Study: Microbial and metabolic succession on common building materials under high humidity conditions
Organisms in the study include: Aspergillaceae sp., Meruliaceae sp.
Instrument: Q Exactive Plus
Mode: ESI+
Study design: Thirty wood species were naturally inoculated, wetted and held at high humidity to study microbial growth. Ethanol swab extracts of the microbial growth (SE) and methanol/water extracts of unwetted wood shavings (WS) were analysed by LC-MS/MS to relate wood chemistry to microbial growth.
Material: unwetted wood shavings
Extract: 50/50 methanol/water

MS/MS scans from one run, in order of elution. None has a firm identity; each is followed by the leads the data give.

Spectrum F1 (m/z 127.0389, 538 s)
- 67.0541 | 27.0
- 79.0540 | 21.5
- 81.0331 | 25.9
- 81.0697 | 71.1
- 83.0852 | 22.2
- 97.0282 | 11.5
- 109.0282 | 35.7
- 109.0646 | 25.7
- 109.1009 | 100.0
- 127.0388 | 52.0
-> Tentative composition C6H7O3+. Possibly formed in the source. Much of the strong signal is not assigned to this ion.

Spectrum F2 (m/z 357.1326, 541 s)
- 137.0595 | 37.4 <C8H9O2+>
- 161.0958 | 49.6 <C11H13O+>
- 176.1187 | 14.3 <C12H16O+•>
- 177.0908 | 20.1 <C11H13O2+>
- 249.1845 | 37.8
- 250.1874 | 12.9
- 255.1015 | 8.0 <C16H15O3+>
- 286.1194 | 100.0 <C17H18O4+•>
- 287.1229 | 7.8
- 297.1121 | 8.1 <C18H17O4+ (loss of C2H4O2)>
-> C20H21O6+; most likely C20H20O6 as [M+H]+. No structure assigned. (p = 0.76).
Ranked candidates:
Conidendrin, COc1cc(C2c3cc(O)c(OC)cc3CC3C(=O)OCC32)ccc1O as [M+H]+, p=40%
Acutissimalignan b, COc1cc(C=C2C(=O)OCC2Cc2ccc(O)c(OC)c2)ccc1O as [M+H]+, p=6%
Hydroxymatairesinol, COc1cc(CC2C(=O)OCC2C(O)c2ccc(O)c(OC)c2)ccc1O as [M+H-H2O]+, p=5%
Pluviatolide, COc1cc(CC2C(=O)OCC2Cc2ccc3c(c2)OCO3)ccc1O as [M+H]+, p=4%
Balanophonin, COc1cc(C2Oc3c(OC)cc(C=CC=O)cc3C2CO)ccc1O as [M+H]+, p=3%
none of these, p=42%

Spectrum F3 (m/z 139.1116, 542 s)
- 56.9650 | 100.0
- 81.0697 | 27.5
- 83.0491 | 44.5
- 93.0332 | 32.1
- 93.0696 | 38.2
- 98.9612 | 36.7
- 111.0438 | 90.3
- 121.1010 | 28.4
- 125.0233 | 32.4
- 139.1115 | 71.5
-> Composition C9H15O+; not identified further.

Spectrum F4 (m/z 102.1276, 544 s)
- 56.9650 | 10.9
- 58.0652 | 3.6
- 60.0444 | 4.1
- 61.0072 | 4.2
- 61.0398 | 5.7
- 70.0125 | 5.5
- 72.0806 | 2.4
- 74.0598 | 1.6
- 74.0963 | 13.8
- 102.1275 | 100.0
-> Tentatively Triethylamine, CCN(CC)CC (C6H15N, [M+H]+).

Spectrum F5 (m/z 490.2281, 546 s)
- 57.0336 | 7.0 <C3H5O+>
- 71.0490 | 49.3 <C4H7O+>
- 85.0282 | 63.6 <C4H5O2+>
- 129.0544 | 21.8 <C6H9O3+>
- 137.0597 | 9.4 <C8H9O2+>
- 141.0539 | 10.5 <C7H9O3+>
- 153.0178 | 14.6 <C7H5O4+>
- 165.0911 | 7.2 <C10H13O2+>
- 167.0336 | 100.0 <C8H7O4+>
- 185.0442 | 11.0 <C8H9O5+>
-> Tentatively Eugenol rutinoside, C=CCc1ccc(OC2OC(COC3OC(C)C(O)C(O)C3O)C(O)C(O)C2O)c(OC)c1 or a related isomer (C22H32O11, [M+NH4]+). (p = 0.51).
Ranked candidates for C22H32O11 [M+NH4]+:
Eugenol rutinoside, C=CCc1ccc(OC2OC(COC3OC(C)C(O)C(O)C3O)C(O)C(O)C2O)c(OC)c1, p=40%
none of these, p=60%

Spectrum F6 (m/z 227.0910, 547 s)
- 93.0697 | 9.0 <C7H9+>
- 95.0490 | 10.9 <C6H7O+>
- 123.0439 | 9.0 <C7H7O2+>
- 140.0464 | 20.2 <C7H8O3+•>
- 149.0598 | 15.2 <C9H9O2+ (loss of C2H6O3)>
- 155.0700 | 20.8 <C8H11O3+ (loss of C3H4O2)>
- 167.0700 | 100.0 <C9H11O3+ (loss of C2H4O2)>
- 177.0545 | 25.6 <C10H9O3+ (loss of CH6O2)>
- 181.0491 | 19.8 <C9H9O4+ (loss of C2H6O)>
- 209.0803 | 28.1 <C11H13O4+ (loss of H2O)>
-> Tentatively COc1cc(C(=O)CCO)cc(OC)c1O or a related isomer (C11H14O5, [M+H]+). (p = 0.50).
Ranked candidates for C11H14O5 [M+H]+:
COc1cc(C(=O)CCO)cc(OC)c1O, p=19%
none of these, p=81%

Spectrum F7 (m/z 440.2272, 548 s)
- 131.0490 | 5.8 <C9H7O+>
- 151.0752 | 4.7 <C9H11O2+>
- 153.0179 | 6.4 <C7H5O4+>
- 161.0597 | 7.3 <C10H9O2+>
- 163.0749 | 20.3 <C10H11O2+>
- 167.0699 | 100.0 <C9H11O3+>
- 181.0855 | 6.7 <C10H13O3+>
- 193.0856 | 28.7 <C11H13O3+>
- 233.1173 | 5.5 <C14H17O3+>
- 313.1061 | 14.1
-> Tentatively 5,5'-Dimethoxysecoisolariciresinol, COc1cc(CC(CO)C(CO)Cc2cc(OC)c(O)c(OC)c2)cc(OC)c1O (C22H30O8, [M+NH4]+). Likely class: Dibenzylbutane lignans. (p = 0.52).
Ranked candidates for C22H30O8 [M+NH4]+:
5,5'-Dimethoxysecoisolariciresinol, COc1cc(CC(CO)C(CO)Cc2cc(OC)c(O)c(OC)c2)cc(OC)c1O, p=52%
none of these, p=48%

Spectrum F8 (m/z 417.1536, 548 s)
- 117.0697 | 14.2 <C9H9+>
- 145.0646 | 62.8 <C10H9O+>
- 167.0698 | 9.3 <C9H11O3+>
- 173.0594 | 64.5 <C11H9O2+>
- 190.0619 | 5.6
- 201.0544 | 8.9 <C12H9O3+>
- 205.0853 | 16.0 <C12H13O3+>
- 218.0562 | 8.0
- 233.0804 | 100.0 <C13H13O4+>
- 234.0833 | 8.6
-> C22H25O8+; most likely C22H24O8 as [M+H]+. No structure assigned. (p = 0.86)

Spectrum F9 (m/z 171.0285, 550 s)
- 72.0441 | 14.1
- 81.0332 | 13.0 <C5H5O+ (loss of C2H2O4)>
- 89.0708 | 22.4
- 107.0128 | 23.7
- 107.0853 | 14.3
- 109.0282 | 65.0 <C6H5O2+ (loss of CH2O3)>
- 125.0231 | 39.7 <C6H5O3+ (loss of CH2O2)>
- 127.0387 | 100.0 <C6H7O3+ (loss of CO2)>
- 153.0180 | 88.2 <C7H5O4+ (loss of H2O)>
- 171.0284 | 31.0 <C7H7O5+ precursor>
-> Tentatively Gallic acid, O=C(O)c1cc(O)c(O)c(O)c1 or a related isomer (C7H6O5, [M+H]+). (p = 0.52).
Ranked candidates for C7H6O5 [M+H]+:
Gallic acid, O=C(O)c1cc(O)c(O)c(O)c1, p=18%
7-oxabicyclo[4.2.0]octa-1(6),2,4-triene-4,5,8,8-tetrol, Oc1ccc2c(c1O)OC2(O)O, p=4%
none of these, p=78%

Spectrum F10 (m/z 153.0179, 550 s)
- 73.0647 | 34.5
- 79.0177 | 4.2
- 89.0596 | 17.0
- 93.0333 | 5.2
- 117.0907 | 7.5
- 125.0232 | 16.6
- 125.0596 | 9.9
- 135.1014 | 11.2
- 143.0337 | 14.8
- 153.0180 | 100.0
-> Tentative composition C7H5O4+. Possibly formed in the source.

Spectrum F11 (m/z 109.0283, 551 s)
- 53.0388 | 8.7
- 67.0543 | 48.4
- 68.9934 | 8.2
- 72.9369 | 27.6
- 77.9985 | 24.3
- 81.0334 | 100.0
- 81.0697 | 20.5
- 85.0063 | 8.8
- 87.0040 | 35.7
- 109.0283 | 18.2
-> Composition C6H5O2+; not identified further. Possibly formed in the source.

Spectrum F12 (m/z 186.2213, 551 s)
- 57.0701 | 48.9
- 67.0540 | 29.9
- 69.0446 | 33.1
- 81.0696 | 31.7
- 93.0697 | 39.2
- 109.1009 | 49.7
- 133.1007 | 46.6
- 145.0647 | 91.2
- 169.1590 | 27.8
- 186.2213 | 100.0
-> Composition C12H28N+; not identified further. Much of the strong signal is not assigned to this ion.

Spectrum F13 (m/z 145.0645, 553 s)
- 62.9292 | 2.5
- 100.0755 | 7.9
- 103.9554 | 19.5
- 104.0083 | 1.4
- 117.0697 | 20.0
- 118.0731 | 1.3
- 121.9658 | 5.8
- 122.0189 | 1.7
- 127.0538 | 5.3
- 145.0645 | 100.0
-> Composition C10H9O+; not identified further. Possibly formed in the source.

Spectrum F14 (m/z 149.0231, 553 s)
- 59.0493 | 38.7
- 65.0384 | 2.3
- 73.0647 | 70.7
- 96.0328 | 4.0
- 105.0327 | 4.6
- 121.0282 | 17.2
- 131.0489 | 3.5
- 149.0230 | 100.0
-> Composition C8H5O3+; not identified further. Possibly formed in the source.

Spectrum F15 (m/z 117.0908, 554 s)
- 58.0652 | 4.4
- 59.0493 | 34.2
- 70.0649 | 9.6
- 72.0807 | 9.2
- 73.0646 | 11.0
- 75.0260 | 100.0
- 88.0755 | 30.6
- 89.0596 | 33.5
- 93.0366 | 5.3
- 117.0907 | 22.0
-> Tentative composition C6H13O2+.

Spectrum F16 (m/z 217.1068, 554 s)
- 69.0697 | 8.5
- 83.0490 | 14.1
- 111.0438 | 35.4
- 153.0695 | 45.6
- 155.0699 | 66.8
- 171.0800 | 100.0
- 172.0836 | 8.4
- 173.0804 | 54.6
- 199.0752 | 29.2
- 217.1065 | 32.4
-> Composition C10H17O5+; not identified further. A better scan would help confirm this.

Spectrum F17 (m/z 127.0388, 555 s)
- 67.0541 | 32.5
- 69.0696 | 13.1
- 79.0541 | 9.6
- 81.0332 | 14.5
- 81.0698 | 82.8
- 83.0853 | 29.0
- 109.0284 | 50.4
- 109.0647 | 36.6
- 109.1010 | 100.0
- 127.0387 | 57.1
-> Tentative composition C6H7O3+. Much of the strong signal is not assigned to this ion.

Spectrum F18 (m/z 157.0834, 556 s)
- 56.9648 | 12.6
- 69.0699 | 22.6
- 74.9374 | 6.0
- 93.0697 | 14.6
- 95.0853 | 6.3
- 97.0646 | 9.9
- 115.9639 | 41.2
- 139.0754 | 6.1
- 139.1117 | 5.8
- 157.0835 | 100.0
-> Composition C6H14NaO3+; not identified further. This ion alone may not settle the call.

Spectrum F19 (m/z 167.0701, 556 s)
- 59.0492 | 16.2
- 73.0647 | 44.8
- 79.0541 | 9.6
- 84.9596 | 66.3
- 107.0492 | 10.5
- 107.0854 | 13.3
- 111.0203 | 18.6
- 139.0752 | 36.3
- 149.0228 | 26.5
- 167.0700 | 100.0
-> Tentative composition C9H11O3+. Possibly formed in the source.

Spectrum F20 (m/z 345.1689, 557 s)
- 75.0260 | 38.7
- 107.0489 | 100.0 <C7H7O+>
- 131.0489 | 71.0 <C9H7O+>
- 137.0596 | 94.9 <C8H9O2+>
- 163.0750 | 73.8 <C10H11O2+>
- 177.0907 | 57.5 <C11H13O2+>
- 191.0700 | 21.1 <C11H11O3+>
- 286.2187 | 23.2
- 295.0957 | 23.4
- 313.1063 | 79.0
-> C20H25O5+; most likely C20H24O5 as [M+H]+. No structure assigned. A better scan would help confirm this. (p = 0.78)

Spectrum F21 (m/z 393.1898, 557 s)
- 131.0490 | 16.1 <C9H7O+>
- 137.0595 | 100.0 <C8H9O2+>
- 149.0231 | 8.5 <C8H5O3+>
- 163.0750 | 20.3 <C10H11O2+>
- 167.0700 | 19.0 <C9H11O3+>
- 177.0908 | 60.3 <C11H13O2+>
- 179.0701 | 8.5 <C10H11O3+>
- 181.0491 | 21.3 <C9H9O4+>
- 193.0853 | 29.6 <C11H13O3+>
- 197.0805 | 7.4 <C10H13O4+>
-> C21H29O7+; most likely C21H28O7 as [M+H]+. No structure assigned. (p = 0.81)

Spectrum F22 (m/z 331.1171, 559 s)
- 91.0540 | 76.8 <C7H7+>
- 98.9840 | 42.1
- 137.0593 | 93.4 <C8H9O2+>
- 149.0229 | 35.6 <C8H5O3+>
- 149.0590 | 37.5 <C9H9O2+>
- 151.0388 | 32.6 <C8H7O3+>
- 167.0699 | 33.7 <C9H11O3+>
- 211.0750 | 32.3 <C14H11O2+>
- 271.0960 | 34.2 <C16H15O4+ (loss of C2H4O2)>
- 331.1163 | 100.0 <C18H19O6+ precursor>
-> C18H19O6+; most likely C18H18O6 as [M+H]+. No structure assigned. (p = 0.83)

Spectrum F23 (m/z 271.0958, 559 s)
- 119.0488 | 21.8 <C8H7O+>
- 137.0595 | 83.1 <C8H9O2+>
- 165.0700 | 52.1 <C13H9+>
- 175.0387 | 10.6 <C10H7O3+ (loss of C6H8O)>
- 183.0806 | 72.4 <C13H11O+ (loss of C3H4O3)>
- 193.0639 | 39.4 <C14H9O+ (loss of C2H6O3)>
- 211.0749 | 100.0 <C14H11O2+ (loss of C2H4O2)>
- 221.0594 | 21.7 <C15H9O2+ (loss of CH6O2)>
- 239.0706 | 10.7 <C15H11O3+ (loss of CH4O)>
- 271.0957 | 64.1 <C16H15O4+ precursor>
-> Tentatively COc1cc(C=Cc2ccc(O)c(C=O)c2)ccc1O or a related isomer (C16H14O4, [M+H]+). Likely class: Stilbenes. (p = 0.51).
Ranked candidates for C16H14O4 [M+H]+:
COc1cc(C=Cc2ccc(O)c(C=O)c2)ccc1O, p=18%
COc1cc(C=Cc2ccc(O)cc2)cc(C=O)c1O (in silico), p=3%
none of these, p=79%

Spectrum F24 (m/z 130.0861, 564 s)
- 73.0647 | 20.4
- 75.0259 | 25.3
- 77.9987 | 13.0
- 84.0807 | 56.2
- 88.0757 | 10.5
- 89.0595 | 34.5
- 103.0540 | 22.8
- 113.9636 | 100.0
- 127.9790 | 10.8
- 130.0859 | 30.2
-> Composition C6H12NO2+; not identified further.

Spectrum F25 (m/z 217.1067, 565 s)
- 69.0697 | 9.2 <C5H9+>
- 83.0489 | 16.5 <C5H7O+>
- 101.0596 | 9.5 <C5H9O2+>
- 111.0439 | 47.8 <C6H7O2+>
- 153.0697 | 23.4
- 155.0700 | 100.0 <C8H11O3+ (loss of C2H6O2)>
- 171.0802 | 53.7
- 173.0806 | 80.1 <C8H13O4+ (loss of C2H4O)>
- 199.0753 | 16.5
- 217.1066 | 56.0 <C10H17O5+ precursor>
-> C10H17O5+; most likely C10H16O5 as [M+H]+. No structure assigned. (p = 0.70).
Ranked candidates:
Lactone G (AA-DEG), O=C1CCCCC(=O)OCCOCCO1 as [M+H]+, p=30%
bis(2-hydroxyethyl) hexanedioate, O=C(CCCCC(=O)OCCO)OCCO as [M+H-H2O]+, p=10%
6-[2-(2-hydroxyethoxy)ethoxy]-6-oxohexanoic acid, O=C(O)CCCCC(=O)OCCOCCO as [M+H-H2O]+, p=9%
none of these, p=51%

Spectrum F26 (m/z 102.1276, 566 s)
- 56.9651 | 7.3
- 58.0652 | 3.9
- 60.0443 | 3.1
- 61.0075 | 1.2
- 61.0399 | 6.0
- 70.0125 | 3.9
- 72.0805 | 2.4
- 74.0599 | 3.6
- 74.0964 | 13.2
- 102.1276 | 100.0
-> Tentatively Triethylamine, CCN(CC)CC (C6H15N, [M+H]+).

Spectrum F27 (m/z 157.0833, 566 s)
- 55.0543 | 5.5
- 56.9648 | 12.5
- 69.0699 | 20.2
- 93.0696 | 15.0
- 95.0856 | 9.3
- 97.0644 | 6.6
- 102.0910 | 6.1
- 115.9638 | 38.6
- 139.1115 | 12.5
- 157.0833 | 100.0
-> Composition C6H14NaO3+; not identified further. This ion alone may not settle the call.

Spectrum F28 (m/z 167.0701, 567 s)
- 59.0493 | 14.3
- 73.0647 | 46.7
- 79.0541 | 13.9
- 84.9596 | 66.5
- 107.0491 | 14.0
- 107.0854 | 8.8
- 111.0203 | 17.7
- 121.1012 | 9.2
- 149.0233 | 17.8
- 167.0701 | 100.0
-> C9H11O3+; most likely C9H10O3 as [M+H]+. No structure assigned.

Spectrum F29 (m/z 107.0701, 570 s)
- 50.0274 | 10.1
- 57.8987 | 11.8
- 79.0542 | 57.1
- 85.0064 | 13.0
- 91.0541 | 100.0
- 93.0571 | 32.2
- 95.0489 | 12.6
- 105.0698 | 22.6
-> Composition C4H11O3+; not identified further. A better scan would help confirm this. Much of the strong signal is not assigned to this ion.

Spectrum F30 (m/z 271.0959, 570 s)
- 91.0538 | 11.2 <C7H7+>
- 137.0595 | 100.0 <C8H9O2+>
- 165.0696 | 76.9 <C13H9+>
- 175.1485 | 27.8
- 183.0801 | 61.8 <C13H11O+ (loss of C3H4O3)>
- 193.0644 | 32.8 <C14H9O+ (loss of C2H6O3)>
- 211.0750 | 93.7 <C14H11O2+ (loss of C2H4O2)>
- 221.0599 | 15.7 <C15H9O2+ (loss of CH6O2)>
- 239.0701 | 13.6 <C15H11O3+ (loss of CH4O)>
- 271.0956 | 60.7 <C16H15O4+ precursor>
-> Tentatively COc1cc(C=Cc2ccc(O)c(C=O)c2)ccc1O or a related isomer (C16H14O4, [M+H]+). (p = 0.50).
Ranked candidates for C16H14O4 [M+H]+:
COc1cc(C=Cc2ccc(O)c(C=O)c2)ccc1O, p=17%
COc1cc(C=Cc2ccc(O)cc2)cc(C=O)c1O (in silico), p=3%
none of these, p=80%

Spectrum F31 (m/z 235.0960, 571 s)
- 133.0644 | 18.6 <C9H9O+>
- 147.0801 | 40.0 <C10H11O+ (loss of C3H4O3)>
- 155.0698 | 16.7 <C8H11O3+ (loss of C5H4O)>
- 157.0644 | 28.1 <C11H9O+ (loss of C2H6O3)>
- 161.0597 | 41.4 <C10H9O2+ (loss of C3H6O2)>
- 173.0808 | 26.0
- 175.0750 | 42.4 <C11H11O2+ (loss of C2H4O2)>
- 203.0700 | 100.0 <C12H11O3+ (loss of CH4O)>
- 217.1068 | 39.8
- 235.0965 | 42.4 <C13H15O4+ precursor>
-> C13H15O4+; most likely C13H14O4 as [M+H]+. No structure assigned. (p = 0.89)

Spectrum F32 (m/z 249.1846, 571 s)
- 107.0490 | 11.8 <C7H7O+>
- 118.0775 | 27.0 <C9H10+•>
- 133.0645 | 2.9
- 159.0804 | 7.3
- 161.0959 | 100.0 <C11H13O+ (loss of C5H12O)>
- 162.0987 | 7.0
- 176.1190 | 5.8
- 207.0650 | 12.8
- 209.0805 | 3.3
- 231.0652 | 5.6
-> C16H25O2+; most likely C16H24O2 as [M+H]+. No structure assigned. (p = 0.75)

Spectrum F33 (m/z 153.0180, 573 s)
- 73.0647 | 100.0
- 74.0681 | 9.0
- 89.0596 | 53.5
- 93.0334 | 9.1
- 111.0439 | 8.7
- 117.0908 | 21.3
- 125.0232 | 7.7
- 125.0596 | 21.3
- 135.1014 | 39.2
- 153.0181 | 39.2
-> Tentative composition C7H5O4+. Possibly formed in the source. Much of the strong signal is not assigned to this ion.

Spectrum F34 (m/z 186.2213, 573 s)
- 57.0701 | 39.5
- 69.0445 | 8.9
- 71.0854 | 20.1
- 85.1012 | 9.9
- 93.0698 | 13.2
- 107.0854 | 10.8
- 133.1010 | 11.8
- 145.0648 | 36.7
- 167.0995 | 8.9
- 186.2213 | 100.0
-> Composition C12H28N+; not identified further.
